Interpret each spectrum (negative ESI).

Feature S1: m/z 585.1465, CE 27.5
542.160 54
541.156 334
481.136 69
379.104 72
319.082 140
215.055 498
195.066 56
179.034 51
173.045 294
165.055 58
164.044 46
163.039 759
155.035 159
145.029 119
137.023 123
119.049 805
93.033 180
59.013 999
No formula scored well. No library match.

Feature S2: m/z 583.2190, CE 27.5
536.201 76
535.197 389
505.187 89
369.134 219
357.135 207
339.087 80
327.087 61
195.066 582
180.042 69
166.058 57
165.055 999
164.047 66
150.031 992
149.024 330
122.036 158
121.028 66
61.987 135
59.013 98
By mass alone: 150.031 C6H4N3O2-, 122.036 C5H4N3O-. No formula scored well. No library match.

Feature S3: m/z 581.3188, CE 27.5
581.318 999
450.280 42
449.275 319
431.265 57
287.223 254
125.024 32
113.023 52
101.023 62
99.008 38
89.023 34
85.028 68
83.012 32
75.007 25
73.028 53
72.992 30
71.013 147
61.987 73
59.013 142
Formula candidates: C28H45N4O9- (score 0.16, explains 84%). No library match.

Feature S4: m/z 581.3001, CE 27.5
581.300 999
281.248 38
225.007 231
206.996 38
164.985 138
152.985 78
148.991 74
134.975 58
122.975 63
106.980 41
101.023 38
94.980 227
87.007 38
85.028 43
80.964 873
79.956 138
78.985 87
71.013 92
Ion formula probably C27H49O11S-. This spectrum alone may not be enough to confirm it.

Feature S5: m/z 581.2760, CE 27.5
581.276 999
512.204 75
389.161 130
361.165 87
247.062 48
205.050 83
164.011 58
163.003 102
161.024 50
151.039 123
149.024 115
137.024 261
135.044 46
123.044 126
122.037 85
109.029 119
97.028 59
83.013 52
No formula scored well. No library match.

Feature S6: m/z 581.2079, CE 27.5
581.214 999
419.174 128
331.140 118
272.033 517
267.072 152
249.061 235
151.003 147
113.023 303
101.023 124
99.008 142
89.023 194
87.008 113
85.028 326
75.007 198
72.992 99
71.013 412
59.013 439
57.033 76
Formula candidates: C29H33N4O7S- (score 0.16, explains 92%). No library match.

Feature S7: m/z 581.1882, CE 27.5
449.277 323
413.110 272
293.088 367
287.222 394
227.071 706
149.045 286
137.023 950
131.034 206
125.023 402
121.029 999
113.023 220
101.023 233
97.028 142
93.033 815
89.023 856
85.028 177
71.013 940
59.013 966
Ion formula probably C27H33O14-. This spectrum alone may not be enough to confirm it.

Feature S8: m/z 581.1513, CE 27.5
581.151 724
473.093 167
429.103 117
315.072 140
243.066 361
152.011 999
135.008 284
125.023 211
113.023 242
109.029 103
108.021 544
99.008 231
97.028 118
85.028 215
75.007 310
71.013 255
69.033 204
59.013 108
By mass alone: 108.021 C4H2N3O-. Formula candidates: C33H27Cl2N4O2- (score 0.21, explains 97%). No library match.

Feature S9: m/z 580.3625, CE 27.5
507.326 57
506.325 497 C25H49NO7P- (loss of C3H6O2)
282.252 94
281.249 999 C18H33O2-
224.069 72 C7H15NO5P-
196.894 65
179.891 53
152.995 57
116.928 39
115.920 38
96.959 63
80.964 35
78.958 354
59.013 218
A weak lead: LPC 18:1, C26H52NO7P, [M+CH3COO]-. This spectrum alone may not be enough to confirm it.

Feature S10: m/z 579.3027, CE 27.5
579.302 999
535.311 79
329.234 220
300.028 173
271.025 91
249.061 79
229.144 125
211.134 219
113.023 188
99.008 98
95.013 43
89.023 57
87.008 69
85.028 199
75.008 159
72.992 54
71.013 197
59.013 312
Formula candidates: C28H43N4O9- (score 0.09, explains 92%). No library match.

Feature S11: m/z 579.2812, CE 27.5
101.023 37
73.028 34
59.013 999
The ion is C30H43O11-.

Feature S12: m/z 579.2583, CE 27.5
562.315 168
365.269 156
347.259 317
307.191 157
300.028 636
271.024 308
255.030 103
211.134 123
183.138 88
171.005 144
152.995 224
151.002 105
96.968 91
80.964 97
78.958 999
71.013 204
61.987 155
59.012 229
Ion formula probably C26H44O12P-.

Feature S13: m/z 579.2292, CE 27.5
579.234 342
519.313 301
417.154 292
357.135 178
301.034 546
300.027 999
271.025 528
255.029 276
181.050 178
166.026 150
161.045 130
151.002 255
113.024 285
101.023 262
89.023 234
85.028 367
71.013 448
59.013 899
By mass alone: 166.026 C6H4N3O3-. No formula scored well. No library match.

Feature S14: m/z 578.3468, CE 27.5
505.313 87
504.310 537 C25H47NO7P- (loss of C3H6O2)
280.237 104
279.233 999 C18H31O2-
224.069 94 C7H15NO5P-
168.042 33
152.995 35
80.964 66
78.958 237
59.013 230
A weak lead: LPC 18:2, C26H50NO7P, [M+CH3COO]-.

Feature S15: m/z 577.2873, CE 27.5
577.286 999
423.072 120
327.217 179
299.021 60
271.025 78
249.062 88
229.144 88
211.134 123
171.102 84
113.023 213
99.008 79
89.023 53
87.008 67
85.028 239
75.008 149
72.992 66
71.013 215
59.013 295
Formula candidates: C28H41N4O9- (score 0.10, explains 91%). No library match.

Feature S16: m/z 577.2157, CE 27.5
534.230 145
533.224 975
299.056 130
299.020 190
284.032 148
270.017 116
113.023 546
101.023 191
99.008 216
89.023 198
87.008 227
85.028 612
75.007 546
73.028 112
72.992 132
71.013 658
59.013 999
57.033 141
C25H37O15-; most likely C25H38O15 as [M-H]-. No structure assigned.

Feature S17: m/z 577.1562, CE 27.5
577.155 686 precursor
533.166 256 C26H29O12- (loss of CO2)
387.108 633 C20H19O8-
386.100 141 C20H18O8-•
369.098 756 C20H17O7-
359.113 321 C19H19O7-
357.098 145 C19H17O7-
341.103 440 C19H17O6-
313.108 114 C18H17O5-
301.035 168 C15H9O7-
219.029 138 C11H7O5-
193.014 413 C9H5O5-
178.998 840
152.011 261 C7H4O4-•
151.003 999
125.023 549
107.013 191
59.013 177
C27H29O14-; most likely C27H30O14 as [M-H]-. No structure assigned.

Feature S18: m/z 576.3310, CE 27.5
503.297 36
502.294 265 C25H45NO7P- (loss of C3H6O2)
278.221 89
277.217 999 C18H29O2-
242.080 34
78.958 82
59.013 216
C28H51NO9P-; most likely C26H48NO7P as [M+CH3COO]-. No structure assigned. Class: Glycerophospholipids.

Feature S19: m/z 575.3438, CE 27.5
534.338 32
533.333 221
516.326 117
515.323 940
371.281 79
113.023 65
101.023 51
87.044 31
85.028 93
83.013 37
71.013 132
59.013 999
Mass differences fit C2H2O to 533.333, C2H4O2 to 515.323. No formula scored well. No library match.

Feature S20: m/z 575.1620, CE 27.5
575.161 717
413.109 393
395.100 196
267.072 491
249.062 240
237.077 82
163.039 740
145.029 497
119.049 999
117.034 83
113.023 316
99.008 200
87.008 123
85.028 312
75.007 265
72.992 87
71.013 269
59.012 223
Mass differences fit C6H10O5 to 413.109, C6H12O6 to 395.100. No formula scored well. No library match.

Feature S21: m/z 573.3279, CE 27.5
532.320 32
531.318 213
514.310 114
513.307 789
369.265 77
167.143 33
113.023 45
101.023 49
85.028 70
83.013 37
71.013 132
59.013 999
Mass differences fit C2H2O to 531.318, C2H4O2 to 513.307. No formula scored well. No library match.

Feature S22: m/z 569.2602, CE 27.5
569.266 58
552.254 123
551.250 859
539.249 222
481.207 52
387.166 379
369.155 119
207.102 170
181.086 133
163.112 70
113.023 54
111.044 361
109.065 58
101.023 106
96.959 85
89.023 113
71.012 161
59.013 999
Mass differences fit H2O to 551.250, CH2O to 539.249. No formula scored well. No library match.

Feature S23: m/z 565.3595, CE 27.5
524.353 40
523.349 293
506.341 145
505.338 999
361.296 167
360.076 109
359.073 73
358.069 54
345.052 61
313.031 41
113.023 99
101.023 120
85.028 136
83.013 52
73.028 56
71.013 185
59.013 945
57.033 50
Mass differences fit C2H2O to 523.349, C2H4O2 to 505.338. No formula scored well. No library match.

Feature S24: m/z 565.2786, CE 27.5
534.907 85
491.803 88
332.069 77
315.049 212 C9H16O10P-
302.308 74
249.186 448 C16H25O2-
241.011 273 C6H10O8P-
152.995 999 C3H6O5P-
97.029 78
96.969 157 H2O4P-
78.958 869
72.992 82
71.877 65
59.012 346
52.078 77
Ion formula probably C26H46O11P-.

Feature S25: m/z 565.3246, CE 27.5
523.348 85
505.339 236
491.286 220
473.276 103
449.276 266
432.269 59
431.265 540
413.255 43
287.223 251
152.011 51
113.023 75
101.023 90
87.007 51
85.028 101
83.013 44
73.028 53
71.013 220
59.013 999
Formula candidates: C28H45N4O8- (score 0.18, explains 93%). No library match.

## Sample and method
Source given for the study: Albizia julibrissin
MS platform: Q Exactive
Dataset: Reference metabolome of Albizia julibrissin, several tissues, redundant spectra removed
